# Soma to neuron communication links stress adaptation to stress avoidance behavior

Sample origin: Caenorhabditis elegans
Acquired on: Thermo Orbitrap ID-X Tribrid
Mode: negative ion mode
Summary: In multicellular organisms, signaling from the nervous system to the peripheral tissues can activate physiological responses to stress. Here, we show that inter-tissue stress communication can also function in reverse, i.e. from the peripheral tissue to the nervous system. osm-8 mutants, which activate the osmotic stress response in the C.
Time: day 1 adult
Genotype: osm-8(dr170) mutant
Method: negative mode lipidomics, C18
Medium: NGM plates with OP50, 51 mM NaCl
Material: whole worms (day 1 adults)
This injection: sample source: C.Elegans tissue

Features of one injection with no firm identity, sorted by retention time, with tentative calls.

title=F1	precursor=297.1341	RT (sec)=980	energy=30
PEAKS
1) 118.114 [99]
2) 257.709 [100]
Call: Best ion formula, uncertain: C15H21O6-. A better scan would help confirm this. The spectrum may be mixed.

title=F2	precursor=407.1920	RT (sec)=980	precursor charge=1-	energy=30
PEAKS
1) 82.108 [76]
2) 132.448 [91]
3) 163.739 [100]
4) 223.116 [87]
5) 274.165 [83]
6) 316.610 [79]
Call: Best ion formula, uncertain: C18H31O10-. A better scan would help confirm this. Much of the strong signal is not assigned to this ion.

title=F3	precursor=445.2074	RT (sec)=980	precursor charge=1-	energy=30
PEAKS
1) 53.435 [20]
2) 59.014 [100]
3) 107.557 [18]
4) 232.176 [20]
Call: Best ion formula, uncertain: C21H33O10-. A better scan would help confirm this. The spectrum may be mixed.

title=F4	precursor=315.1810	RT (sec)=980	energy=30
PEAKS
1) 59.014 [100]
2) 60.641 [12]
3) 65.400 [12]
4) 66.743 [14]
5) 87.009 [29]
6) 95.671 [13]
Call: Ion formula C16H27O6-; adduct and structure open. The spectrum may be mixed.

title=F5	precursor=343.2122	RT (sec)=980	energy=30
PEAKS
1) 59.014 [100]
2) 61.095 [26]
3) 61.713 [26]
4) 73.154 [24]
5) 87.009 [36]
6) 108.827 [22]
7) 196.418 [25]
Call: Ion formula C18H31O6-; adduct and structure open. The spectrum may be mixed.

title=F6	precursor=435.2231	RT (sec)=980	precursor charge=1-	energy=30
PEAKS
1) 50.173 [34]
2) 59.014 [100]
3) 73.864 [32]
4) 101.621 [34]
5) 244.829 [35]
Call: Best ion formula, uncertain: C20H35O10-. A better scan would help confirm this. Much of the strong signal is not assigned to this ion.

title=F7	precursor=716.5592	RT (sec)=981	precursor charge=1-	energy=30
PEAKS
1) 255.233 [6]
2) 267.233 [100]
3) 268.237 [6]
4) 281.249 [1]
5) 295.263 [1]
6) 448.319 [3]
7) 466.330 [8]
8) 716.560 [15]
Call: Likely formula C40H80NO7P ([M-H]-, ion C40H79NO7P-).

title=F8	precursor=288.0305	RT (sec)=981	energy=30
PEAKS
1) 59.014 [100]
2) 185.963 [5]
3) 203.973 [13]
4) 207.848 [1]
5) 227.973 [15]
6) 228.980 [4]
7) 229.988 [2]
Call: Candidate ion formulas, none certain: C11H12Cl2N3O2- 0.57. The first would be C11H13Cl2N3O2 as [M-H]-. If C11H12Cl2N3O2-: fragments: 227.973 C8H4Cl2N3O-, 203.973 C6H4Cl2N3O-, 185.963 C6H2Cl2N3-, 59.014 C2H3O2-. The spectrum may be mixed.

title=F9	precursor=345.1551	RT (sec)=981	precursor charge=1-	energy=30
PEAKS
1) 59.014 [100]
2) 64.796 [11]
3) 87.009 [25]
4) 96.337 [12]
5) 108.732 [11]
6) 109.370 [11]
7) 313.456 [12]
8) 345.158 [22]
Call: Ion formula C16H25O8-; adduct and structure open. A better scan would help confirm this.

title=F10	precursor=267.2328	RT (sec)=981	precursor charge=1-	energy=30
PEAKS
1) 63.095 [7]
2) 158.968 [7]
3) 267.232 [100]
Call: Best ion formula, uncertain: C17H31O2-. This ion alone may not settle the call.

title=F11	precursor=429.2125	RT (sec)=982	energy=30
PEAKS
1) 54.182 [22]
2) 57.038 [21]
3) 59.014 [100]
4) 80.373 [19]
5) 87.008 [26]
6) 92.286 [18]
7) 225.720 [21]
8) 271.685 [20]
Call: Fragment formulas: 87.008 C3H3O3-, 59.014 C2H3O2-. Best ion formula, uncertain: C21H33O9-. The spectrum may be mixed.

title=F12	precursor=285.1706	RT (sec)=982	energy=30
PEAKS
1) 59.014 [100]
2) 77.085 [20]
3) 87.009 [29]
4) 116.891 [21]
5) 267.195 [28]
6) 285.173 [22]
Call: Best ion formula, uncertain: C15H25O5-. The spectrum may be mixed.

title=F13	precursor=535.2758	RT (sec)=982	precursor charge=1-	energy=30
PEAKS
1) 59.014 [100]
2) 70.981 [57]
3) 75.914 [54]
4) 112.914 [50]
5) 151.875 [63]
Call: Best ion formula, uncertain: C25H43O12-. This ion alone may not settle the call. Much of the strong signal is not assigned to this ion.

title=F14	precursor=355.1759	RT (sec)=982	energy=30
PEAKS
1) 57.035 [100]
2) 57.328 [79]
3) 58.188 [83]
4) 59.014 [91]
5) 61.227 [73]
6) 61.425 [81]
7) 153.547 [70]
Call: Ion formula C18H27O7-; adduct and structure open. This ion alone may not settle the call. The spectrum may be mixed.

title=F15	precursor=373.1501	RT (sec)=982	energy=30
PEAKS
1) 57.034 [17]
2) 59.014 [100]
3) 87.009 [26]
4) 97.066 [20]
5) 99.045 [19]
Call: Ion formula C17H25O9-; adduct and structure open. A better scan would help confirm this. The spectrum may be mixed.

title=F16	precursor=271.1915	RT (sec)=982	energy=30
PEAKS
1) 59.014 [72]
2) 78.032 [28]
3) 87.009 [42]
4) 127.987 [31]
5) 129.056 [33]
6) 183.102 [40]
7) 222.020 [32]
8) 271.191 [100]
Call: Ion formula C15H27O4-; adduct and structure open. A better scan would help confirm this. The spectrum may be mixed.

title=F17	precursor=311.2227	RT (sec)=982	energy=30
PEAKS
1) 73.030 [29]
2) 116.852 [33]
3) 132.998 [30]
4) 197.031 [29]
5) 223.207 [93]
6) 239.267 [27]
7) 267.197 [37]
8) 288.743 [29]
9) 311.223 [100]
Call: Ion formula C18H31O4-; adduct and structure open. A better scan would help confirm this. The spectrum may be mixed.

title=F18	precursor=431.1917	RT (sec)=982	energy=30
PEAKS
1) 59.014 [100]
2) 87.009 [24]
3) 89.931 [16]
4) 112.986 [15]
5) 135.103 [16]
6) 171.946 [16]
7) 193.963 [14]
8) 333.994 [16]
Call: Best ion formula, uncertain: C20H31O10-. The spectrum may be mixed.

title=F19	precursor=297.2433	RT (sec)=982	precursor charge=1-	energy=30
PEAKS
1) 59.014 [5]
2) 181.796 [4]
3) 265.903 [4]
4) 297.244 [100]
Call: Best ion formula, uncertain: C18H33O3-.

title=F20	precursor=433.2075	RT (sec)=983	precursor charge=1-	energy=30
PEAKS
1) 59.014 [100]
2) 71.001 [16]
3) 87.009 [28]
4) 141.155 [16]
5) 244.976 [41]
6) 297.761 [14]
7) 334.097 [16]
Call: Best ion formula, uncertain: C20H33O10-. A better scan would help confirm this.

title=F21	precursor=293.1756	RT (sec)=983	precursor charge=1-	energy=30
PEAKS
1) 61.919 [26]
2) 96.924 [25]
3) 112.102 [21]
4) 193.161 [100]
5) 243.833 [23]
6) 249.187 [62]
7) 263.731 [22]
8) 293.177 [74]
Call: Mass differences fit CO2 to 249.187. Ion formula C17H25O4-; adduct and structure open.

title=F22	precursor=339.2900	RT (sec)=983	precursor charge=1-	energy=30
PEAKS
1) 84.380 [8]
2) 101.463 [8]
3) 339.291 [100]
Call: Best ion formula, uncertain: C21H39O3-. A better scan would help confirm this. The spectrum may be mixed.

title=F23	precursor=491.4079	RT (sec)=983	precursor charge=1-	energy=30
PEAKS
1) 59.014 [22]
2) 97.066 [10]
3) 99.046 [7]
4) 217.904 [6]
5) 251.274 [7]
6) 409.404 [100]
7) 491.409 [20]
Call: Unknown. The spectrum may be mixed.

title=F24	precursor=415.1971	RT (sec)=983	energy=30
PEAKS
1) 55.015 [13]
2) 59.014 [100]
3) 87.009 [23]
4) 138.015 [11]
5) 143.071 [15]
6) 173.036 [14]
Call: Best ion formula, uncertain: C20H31O9-. The spectrum may be mixed.

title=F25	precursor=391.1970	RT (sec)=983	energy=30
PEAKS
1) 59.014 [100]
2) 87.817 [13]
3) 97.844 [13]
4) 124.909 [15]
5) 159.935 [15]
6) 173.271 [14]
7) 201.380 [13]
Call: Best ion formula, uncertain: C18H31O9-.
